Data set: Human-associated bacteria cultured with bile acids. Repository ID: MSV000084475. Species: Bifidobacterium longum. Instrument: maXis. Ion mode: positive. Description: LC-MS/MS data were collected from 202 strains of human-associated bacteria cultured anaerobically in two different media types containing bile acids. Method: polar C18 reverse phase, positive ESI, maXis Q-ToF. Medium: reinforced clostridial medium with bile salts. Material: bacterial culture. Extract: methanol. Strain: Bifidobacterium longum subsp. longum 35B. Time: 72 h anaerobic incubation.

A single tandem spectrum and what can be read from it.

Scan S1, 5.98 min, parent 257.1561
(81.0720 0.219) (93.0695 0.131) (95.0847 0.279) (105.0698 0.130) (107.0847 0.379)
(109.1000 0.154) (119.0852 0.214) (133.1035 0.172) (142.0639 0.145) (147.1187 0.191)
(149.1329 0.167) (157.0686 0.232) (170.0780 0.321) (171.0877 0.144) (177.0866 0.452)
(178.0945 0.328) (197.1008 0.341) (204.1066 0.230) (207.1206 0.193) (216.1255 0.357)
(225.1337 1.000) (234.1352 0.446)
Small ions: 149.1329 C11H17+, 107.0847 C8H11+, 95.0847 C7H11+, 93.0695 C7H9+.
